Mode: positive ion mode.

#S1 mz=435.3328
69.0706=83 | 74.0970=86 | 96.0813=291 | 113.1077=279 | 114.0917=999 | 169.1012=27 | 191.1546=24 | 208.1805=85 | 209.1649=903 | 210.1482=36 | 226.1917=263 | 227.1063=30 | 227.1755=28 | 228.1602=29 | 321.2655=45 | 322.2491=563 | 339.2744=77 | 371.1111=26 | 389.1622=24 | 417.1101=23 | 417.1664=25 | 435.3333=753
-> Best ion formula, uncertain: C24H43N4O3+. Another ion of the same compound would help confirm this. Estimated probability 0.68. Eluted at 3.8 min.
Peak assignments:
69.0706 C5H9+
74.0970 C4H12N+
96.0813 C6H10N+
113.1077 C6H13N2+
114.0917 C6H12NO+
209.1649 C12H21N2O+
226.1917 C12H24N3O+
321.2655 C18H33N4O+
322.2491 C18H32N3O2+
435.3333 C24H43N4O3+ (precursor)

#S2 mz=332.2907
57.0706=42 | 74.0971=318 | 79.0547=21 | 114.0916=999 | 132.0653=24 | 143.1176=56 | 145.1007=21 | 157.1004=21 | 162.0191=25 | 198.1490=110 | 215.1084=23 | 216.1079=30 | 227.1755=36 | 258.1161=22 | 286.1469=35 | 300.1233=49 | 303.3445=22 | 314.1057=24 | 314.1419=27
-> Tentative formulas, best first: C17H38N3O3+ 0.08. Small ions: 114.0916 C6H12NO+, 74.0971 C4H12N+. Eluted at 4.0 min.

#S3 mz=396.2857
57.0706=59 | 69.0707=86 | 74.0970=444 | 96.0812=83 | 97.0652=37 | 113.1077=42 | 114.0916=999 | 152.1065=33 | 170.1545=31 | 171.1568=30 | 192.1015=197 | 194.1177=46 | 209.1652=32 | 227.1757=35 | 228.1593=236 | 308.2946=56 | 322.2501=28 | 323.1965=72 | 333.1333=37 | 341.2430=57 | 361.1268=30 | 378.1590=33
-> Best ion formula, uncertain: C21H38N3O4+. Estimated probability 0.88. Eluted at 4.0 min.
Peak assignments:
57.0706 C4H9+
69.0707 C5H9+
74.0970 C4H12N+
96.0812 C6H10N+
113.1077 C6H13N2+
114.0916 C6H12NO+
194.1177 C11H16NO2+
228.1593 C12H22NO3+

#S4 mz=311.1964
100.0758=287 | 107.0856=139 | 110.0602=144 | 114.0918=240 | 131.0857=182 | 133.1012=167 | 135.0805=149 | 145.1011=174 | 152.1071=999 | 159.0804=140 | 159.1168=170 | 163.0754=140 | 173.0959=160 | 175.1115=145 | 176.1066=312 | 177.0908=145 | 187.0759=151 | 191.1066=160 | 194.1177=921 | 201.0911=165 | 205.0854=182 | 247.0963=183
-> Best ion formula, uncertain: C16H27N2O4+. Estimated probability 0.52. Eluted at 4.0 min.
Peak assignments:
100.0758 C5H10NO+
107.0856 C8H11+
110.0602 C6H8NO+
114.0918 C6H12NO+
131.0857 C10H11+
133.1012 C10H13+
135.0805 C9H11O+
145.1011 C11H13+
152.1071 C9H14NO+
159.0804 C11H11O+
159.1168 C12H15+
163.0754 C10H11O2+
175.1115 C12H15O+
176.1066 C11H14NO+
177.0908 C11H13O2+
191.1066 C12H15O2+
194.1177 C11H16NO2+
201.0911 C13H13O2+

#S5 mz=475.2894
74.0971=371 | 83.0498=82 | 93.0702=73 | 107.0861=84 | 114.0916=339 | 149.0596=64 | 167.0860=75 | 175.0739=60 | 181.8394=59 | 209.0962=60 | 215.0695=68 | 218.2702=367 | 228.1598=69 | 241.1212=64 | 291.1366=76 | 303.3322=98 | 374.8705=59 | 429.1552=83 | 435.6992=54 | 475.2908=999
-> Small ions: 114.0916 C6H12NO+, 107.0861 C8H11+, 93.0702 C7H9+, 83.0498 C5H7O+, 74.0971 C4H12N+. Eluted at 4.3 min.

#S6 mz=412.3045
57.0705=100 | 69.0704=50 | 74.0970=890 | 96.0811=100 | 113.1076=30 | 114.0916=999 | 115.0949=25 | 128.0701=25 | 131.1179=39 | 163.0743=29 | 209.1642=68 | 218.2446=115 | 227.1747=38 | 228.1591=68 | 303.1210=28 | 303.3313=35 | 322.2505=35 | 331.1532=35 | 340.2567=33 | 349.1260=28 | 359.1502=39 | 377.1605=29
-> Small ions: 114.0916 C6H12NO+, 96.0811 C6H10N+, 74.0970 C4H12N+, 57.0705 C4H9+. Eluted at 4.4 min.

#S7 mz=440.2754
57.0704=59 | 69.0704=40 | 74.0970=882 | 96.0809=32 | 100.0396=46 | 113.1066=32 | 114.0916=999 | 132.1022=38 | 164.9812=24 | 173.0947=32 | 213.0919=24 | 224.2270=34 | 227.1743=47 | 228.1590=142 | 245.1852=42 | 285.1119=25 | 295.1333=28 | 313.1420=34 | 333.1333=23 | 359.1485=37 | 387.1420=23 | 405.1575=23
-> C22H38N3O6+; most likely C11H17NO3 as [2M+NH4]+. No structure assigned. Another ion of the same compound would help confirm this. Estimated probability 0.79. Eluted at 4.5 min.
Peak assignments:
57.0704 C4H9+
69.0704 C5H9+
74.0970 C4H12N+
100.0396 C4H6NO2+
114.0916 C6H12NO+

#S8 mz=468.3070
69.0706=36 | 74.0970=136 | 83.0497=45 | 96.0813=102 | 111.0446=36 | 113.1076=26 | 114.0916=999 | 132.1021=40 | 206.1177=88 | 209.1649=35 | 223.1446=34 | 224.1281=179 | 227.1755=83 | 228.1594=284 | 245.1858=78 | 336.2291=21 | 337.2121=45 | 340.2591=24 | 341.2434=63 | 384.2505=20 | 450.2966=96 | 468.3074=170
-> C24H42N3O6+; most likely C24H41N3O6 as [M+H]+. No structure assigned. Estimated probability 0.85. Eluted at 4.6 min.
Peak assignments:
74.0970 C4H12N+
83.0497 C5H7O+
96.0813 C6H10N+
114.0916 C6H12NO+
132.1021 C6H14NO2+
206.1177 C12H16NO2+
224.1281 C12H18NO3+
227.1755 C12H23N2O2+
228.1594 C12H22NO3+
450.2966 C24H40N3O5+
468.3074 C24H42N3O6+ (precursor)

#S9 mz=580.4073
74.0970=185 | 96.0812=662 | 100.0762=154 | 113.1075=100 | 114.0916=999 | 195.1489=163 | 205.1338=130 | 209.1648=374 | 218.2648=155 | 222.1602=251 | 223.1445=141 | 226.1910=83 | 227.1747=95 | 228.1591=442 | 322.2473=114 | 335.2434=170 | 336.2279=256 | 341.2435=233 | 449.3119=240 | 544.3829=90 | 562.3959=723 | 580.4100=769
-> Small ions: 114.0916 C6H12NO+, 113.1075 C6H13N2+, 100.0762 C5H10NO+, 96.0812 C6H10N+, 74.0970 C4H12N+. Eluted at 4.6 min.

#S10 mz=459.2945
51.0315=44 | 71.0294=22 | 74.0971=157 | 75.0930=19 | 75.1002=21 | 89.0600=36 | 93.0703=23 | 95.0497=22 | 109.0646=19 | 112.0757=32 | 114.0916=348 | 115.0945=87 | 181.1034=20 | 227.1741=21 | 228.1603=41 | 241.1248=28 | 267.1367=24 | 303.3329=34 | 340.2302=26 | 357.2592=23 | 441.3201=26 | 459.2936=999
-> Best ion formula, uncertain: C23H40N4NaO4+. Another ion of the same compound would help confirm this. Estimated probability 0.86. Eluted at 4.6 min.
Peak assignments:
74.0971 C4H12N+
93.0703 C7H9+
95.0497 C6H7O+
109.0646 C7H9O+
112.0757 C6H10NO+
114.0916 C6H12NO+
227.1741 C10H24N2NaO2+
228.1603 C12H22NO3+
267.1367 C16H20NaO2+
459.2936 C23H40N4NaO4+ (precursor)

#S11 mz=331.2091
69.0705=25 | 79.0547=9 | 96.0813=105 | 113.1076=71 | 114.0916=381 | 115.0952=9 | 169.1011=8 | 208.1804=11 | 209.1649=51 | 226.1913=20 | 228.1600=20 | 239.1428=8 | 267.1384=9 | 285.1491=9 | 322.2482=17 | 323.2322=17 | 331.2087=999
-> Best ion formula, uncertain: C15H32NaO6+. Another ion of the same compound would help confirm this. Eluted at 4.7 min.

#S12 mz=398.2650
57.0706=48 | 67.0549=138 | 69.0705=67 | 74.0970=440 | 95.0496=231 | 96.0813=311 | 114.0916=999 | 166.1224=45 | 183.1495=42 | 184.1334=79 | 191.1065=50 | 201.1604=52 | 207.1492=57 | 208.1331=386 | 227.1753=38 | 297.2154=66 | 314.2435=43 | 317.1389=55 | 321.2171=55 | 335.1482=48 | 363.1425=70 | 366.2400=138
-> C20H36N3O5+; most likely C20H35N3O5 as [M+H]+. No structure assigned. Estimated probability 0.85. Eluted at 4.8 min.
Peak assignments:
57.0706 C4H9+
67.0549 C5H7+
69.0705 C5H9+
74.0970 C4H12N+
95.0496 C6H7O+
96.0813 C6H10N+
114.0916 C6H12NO+
166.1224 C10H16NO+
183.1495 C10H19N2O+
184.1334 C10H18NO2+
191.1065 C12H15O2+
201.1604 C10H21N2O2+
207.1492 C12H19N2O+
208.1331 C12H18NO2+
366.2400 C19H32N3O4+

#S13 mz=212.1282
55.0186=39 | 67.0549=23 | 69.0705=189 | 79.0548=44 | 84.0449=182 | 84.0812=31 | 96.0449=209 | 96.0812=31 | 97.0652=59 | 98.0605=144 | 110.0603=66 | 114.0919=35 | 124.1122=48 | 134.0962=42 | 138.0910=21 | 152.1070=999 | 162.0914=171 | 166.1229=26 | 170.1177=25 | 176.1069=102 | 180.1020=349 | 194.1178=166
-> C11H18NO3+; most likely C11H17NO3 as [M+H]+. No structure assigned. Estimated probability 0.83. Eluted at 4.8 min.
Candidates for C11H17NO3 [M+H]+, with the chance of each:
6-(pent-4-ynoylamino)hexanoic acid, C#CCCC(=O)NCCCCCC(=O)O: 0.42
7-(but-2-ynoylamino)heptanoic acid, CC#CC(=O)NCCCCCCC(=O)O: 0.04
other: 0.54
Peak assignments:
69.0705 C5H9+
79.0548 C6H7+
84.0449 C4H6NO+
96.0449 C5H6NO+
97.0652 C6H9O+
98.0605 C5H8NO+
110.0603 C6H8NO+
124.1122 C8H14N+
134.0962 C9H12N+
152.1070 C9H14NO+
162.0914 C10H12NO+
176.1069 C11H14NO+
180.1020 C10H14NO2+
194.1178 C11H16NO2+

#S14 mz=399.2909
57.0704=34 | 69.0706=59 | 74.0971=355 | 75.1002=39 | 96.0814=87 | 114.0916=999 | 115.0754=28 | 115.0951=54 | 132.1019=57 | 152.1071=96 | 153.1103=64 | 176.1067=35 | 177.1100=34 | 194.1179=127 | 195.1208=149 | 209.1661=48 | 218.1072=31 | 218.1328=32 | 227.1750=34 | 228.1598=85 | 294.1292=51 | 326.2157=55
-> Small ions: 152.1071 C9H14NO+, 132.1019 C6H14NO2+, 114.0916 C6H12NO+, 96.0814 C6H10N+, 74.0971 C4H12N+. Eluted at 4.9 min.

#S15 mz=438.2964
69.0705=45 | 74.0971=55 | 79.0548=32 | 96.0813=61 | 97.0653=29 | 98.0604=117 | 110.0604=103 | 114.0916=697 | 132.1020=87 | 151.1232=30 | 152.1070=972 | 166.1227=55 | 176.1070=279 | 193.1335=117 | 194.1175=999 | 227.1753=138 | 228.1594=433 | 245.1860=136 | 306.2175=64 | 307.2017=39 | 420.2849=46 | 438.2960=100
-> C23H40N3O5+; most likely C23H39N3O5 as [M+H]+. No structure assigned. Estimated probability 0.86. Eluted at 4.9 min.
Peak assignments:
69.0705 C5H9+
74.0971 C4H12N+
96.0813 C6H10N+
98.0604 C5H8NO+
110.0604 C6H8NO+
114.0916 C6H12NO+
132.1020 C6H14NO2+
152.1070 C9H14NO+
166.1227 C10H16NO+
176.1070 C11H14NO+
193.1335 C11H17N2O+
194.1175 C11H16NO2+
227.1753 C12H23N2O2+
228.1594 C12H22NO3+
245.1860 C12H25N2O3+
438.2960 C23H40N3O5+ (precursor)

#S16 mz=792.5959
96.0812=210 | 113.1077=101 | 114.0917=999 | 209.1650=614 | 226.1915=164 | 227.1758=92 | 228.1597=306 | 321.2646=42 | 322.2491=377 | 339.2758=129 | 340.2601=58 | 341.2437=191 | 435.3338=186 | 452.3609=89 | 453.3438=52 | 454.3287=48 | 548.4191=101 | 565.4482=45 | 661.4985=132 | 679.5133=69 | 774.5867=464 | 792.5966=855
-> Neutral losses: H2O to 774.5867. Small ions: 114.0917 C6H12NO+, 113.1077 C6H13N2+, 96.0812 C6H10N+. Eluted at 5.0 min.

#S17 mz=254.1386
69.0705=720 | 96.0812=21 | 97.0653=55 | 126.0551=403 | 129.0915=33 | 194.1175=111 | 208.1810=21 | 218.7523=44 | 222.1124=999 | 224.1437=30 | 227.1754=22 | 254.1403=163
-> Best ion formula, uncertain: C13H20NO4+. Estimated probability 0.88. Eluted at 5.0 min.
Candidates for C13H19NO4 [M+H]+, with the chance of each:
methyl 6-(3,4-dimethyl-2,5-dioxopyrrol-1-yl)hexanoate, COC(=O)CCCCCN1C(=O)C(C)=C(C)C1=O: 0.15
other: 0.85
Peak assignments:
69.0705 C5H9+
97.0653 C6H9O+
126.0551 C6H8NO2+
194.1175 C11H16NO2+
222.1124 C12H16NO3+
254.1403 C13H20NO4+ (precursor)

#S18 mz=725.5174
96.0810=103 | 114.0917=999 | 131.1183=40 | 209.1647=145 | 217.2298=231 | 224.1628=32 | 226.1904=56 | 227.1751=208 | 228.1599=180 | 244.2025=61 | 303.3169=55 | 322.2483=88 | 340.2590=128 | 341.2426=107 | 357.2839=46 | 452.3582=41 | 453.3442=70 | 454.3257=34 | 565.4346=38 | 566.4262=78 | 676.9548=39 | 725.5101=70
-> Small ions: 114.0917 C6H12NO+, 96.0810 C6H10N+. Eluted at 5.0 min.

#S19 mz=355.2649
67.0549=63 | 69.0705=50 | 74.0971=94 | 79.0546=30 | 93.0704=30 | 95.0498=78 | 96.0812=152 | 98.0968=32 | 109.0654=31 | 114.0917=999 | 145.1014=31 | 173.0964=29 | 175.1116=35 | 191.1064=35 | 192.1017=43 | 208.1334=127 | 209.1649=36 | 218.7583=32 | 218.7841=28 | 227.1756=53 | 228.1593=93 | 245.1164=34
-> Small ions: 114.0917 C6H12NO+, 96.0812 C6H10N+, 95.0498 C6H7O+, 74.0971 C4H12N+, 67.0549 C5H7+. Eluted at 5.0 min.

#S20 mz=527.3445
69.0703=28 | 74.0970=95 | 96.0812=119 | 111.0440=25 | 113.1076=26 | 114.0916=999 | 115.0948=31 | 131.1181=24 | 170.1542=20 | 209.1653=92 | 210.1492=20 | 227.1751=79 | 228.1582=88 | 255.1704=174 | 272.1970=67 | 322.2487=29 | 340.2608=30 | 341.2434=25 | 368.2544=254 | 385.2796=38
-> Small ions: 114.0916 C6H12NO+, 96.0812 C6H10N+, 74.0970 C4H12N+. Eluted at 5.1 min.

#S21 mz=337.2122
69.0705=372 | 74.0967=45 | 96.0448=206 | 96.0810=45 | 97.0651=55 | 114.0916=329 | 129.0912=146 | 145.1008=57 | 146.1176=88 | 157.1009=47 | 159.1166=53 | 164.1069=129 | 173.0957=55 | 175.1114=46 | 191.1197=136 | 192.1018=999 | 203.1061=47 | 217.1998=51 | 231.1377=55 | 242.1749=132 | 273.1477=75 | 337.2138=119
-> C18H29N2O4+; most likely C18H28N2O4 as [M+H]+. No structure assigned. Estimated probability 0.90. Eluted at 5.1 min.
Peak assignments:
69.0705 C5H9+
74.0967 C4H12N+
96.0448 C5H6NO+
96.0810 C6H10N+
97.0651 C6H9O+
114.0916 C6H12NO+
129.0912 C7H13O2+
145.1008 C11H13+
146.1176 C7H16NO2+
157.1009 C12H13+
159.1166 C12H15+
164.1069 C10H14NO+
173.0957 C12H13O+
175.1114 C12H15O+
192.1018 C11H14NO2+
242.1749 C13H24NO3+
337.2138 C18H29N2O4+ (precursor)

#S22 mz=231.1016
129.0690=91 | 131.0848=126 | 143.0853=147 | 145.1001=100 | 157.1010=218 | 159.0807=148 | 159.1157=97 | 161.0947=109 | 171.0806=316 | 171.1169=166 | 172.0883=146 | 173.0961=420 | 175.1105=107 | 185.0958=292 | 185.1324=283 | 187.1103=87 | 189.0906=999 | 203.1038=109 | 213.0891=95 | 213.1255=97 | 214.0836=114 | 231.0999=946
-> Neutral losses: C2H2O to 189.0906, CH2O2 to 185.0958, C2H4O2 to 171.0806, C2H2O3 to 157.1010. Small ions: 171.0806 C12H11O+, 159.0807 C11H11O+. Eluted at 5.1 min.

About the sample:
Source given for the study: environmental samples
Acquired on: Q Exactive
Preparation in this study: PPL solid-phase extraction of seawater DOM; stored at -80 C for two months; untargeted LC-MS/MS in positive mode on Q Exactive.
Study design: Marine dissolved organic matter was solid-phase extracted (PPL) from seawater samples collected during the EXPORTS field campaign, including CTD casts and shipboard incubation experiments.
Setting: shipboard incubation experiment
Material: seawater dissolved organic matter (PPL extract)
Method: LC-MS/MS positive mode, Q Exactive
Dataset: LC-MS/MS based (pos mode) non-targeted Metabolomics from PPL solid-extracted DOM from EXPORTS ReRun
